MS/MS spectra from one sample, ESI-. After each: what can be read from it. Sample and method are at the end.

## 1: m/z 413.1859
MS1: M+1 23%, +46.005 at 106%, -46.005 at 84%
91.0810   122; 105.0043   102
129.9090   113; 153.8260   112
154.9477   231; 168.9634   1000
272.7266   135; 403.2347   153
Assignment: Ion formula probably C24H24F3N2O-. This ion alone may not settle the call. Some main peaks are unassigned, so the spectrum may be mixed. It comes off at 759 s. Collision energy 40.

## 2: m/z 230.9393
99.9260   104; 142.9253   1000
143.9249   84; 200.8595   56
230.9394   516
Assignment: Reads as inorganic or metal-containing ion. Confidence 0.80. It comes off at 757 s. Collision energy 40.

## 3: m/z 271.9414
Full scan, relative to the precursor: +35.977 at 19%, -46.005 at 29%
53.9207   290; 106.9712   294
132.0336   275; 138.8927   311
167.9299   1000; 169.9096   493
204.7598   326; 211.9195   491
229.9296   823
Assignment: Reads as inorganic or metal-containing ion. Confidence 0.80. It comes off at 763 s. Collision energy 40.

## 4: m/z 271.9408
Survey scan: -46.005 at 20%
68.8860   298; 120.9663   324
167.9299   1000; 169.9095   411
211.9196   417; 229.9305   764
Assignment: Reads as inorganic or metal-containing ion. Confidence 0.80. It comes off at 763 s. Collision energy 40.

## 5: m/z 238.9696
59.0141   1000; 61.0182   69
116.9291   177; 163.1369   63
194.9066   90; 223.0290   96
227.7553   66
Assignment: Formula candidates: C6H7O6S2- (score 0.15, explains 36%). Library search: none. The spectrum may be mixed. It comes off at 759 s. Collision energy 40.

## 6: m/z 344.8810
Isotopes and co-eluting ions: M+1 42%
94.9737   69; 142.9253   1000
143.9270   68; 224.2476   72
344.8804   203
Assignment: Reads as inorganic or metal-containing ion. Confidence 0.65. It comes off at 759 s. Collision energy 40.

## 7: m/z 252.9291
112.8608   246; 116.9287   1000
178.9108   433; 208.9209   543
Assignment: Reads as inorganic or metal-containing ion. Confidence 0.80. The spectrum may be mixed. It comes off at 764 s. Collision energy 40.

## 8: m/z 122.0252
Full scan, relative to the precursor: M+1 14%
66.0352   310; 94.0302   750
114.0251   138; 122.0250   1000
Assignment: Ion C6H4NO2-, likely [M-H]- of C6H5NO2; structure open. Confidence 0.90. It comes off at 757 s. Collision energy 40.
Possible structures for C6H5NO2 [M-H]- (probability): 0.10 1-ethenylpyrrole-2,3-dione, C=CN1C=CC(=O)C1=O; 0.04 3H-pyrrole-2,4-dicarbaldehyde, O=CC1=CN=C(C=O)C1; 0.04 3-Hydroxyisonicotinaldehyde, O=Cc1ccncc1O; 0.03 5-hydroxypyridine-2-carbaldehyde, O=Cc1ccc(O)cn1; 0.79 none of these
Annotated peaks: m/z 66.0352 C4H4N-; m/z 94.0302 C5H4NO-; m/z 122.0250 C6H4NO2- (precursor)

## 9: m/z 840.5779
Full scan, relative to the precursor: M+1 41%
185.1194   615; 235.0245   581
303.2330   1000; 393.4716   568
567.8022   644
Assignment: Ion formula probably C46H83NO10P-. It comes off at 763 s. Collision energy 40.
Annotated peaks: m/z 185.1194 C10H17O3-; m/z 235.0245 C11H7O6-; m/z 303.2330 C20H31O2-

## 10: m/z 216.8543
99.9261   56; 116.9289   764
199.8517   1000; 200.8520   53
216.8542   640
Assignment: Reads as inorganic or metal-containing ion. Confidence 0.80. It comes off at 758 s. Collision energy 40.

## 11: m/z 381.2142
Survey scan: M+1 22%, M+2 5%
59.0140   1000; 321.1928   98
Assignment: Formula candidates: C17H33O9- (score 0.75, explains 60%). Under C17H33O9-: main product ions: 321.1928 C15H29O7-, 59.0140 C2H3O2-. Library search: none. It comes off at 758 s. Collision energy 40.

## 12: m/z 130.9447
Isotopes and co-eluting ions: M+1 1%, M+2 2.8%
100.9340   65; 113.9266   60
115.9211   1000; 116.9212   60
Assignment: Reads as inorganic or metal-containing ion. Confidence 0.80. It comes off at 757 s. Collision energy 40.

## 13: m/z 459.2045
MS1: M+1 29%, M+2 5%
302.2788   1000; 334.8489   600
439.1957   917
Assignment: Ion formula probably C25H31O8-. This scan alone may not settle the call. Some main peaks are unassigned, so the spectrum may be mixed. It comes off at 760 s. Collision energy 40.

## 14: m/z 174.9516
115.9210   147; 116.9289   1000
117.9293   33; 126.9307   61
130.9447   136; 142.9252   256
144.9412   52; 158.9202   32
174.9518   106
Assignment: Reads as inorganic or metal-containing ion. Confidence 0.80. It comes off at 755 s. Collision energy 40.

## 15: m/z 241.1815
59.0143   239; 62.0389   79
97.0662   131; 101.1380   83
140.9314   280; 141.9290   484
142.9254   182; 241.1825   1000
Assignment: Ion formula probably C14H25O3-. This scan alone may not settle the call. The spectrum may be mixed. It comes off at 756 s. Collision energy 40.

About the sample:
Sample origin: Mus musculus
Acquired on: Thermo Q Exactive HF hybrid Orbitrap
This injection: strain: FVB129 (wild-type control for FMR1); genotype: wild type; material: anterior cingulate cortex; treatment: WT; sample source: Anterior Cingulate Cortex; chromatography: Reversed phase; Thermo Hypersil GOLD aQ (100 x 2.1mm,1.9um)
Data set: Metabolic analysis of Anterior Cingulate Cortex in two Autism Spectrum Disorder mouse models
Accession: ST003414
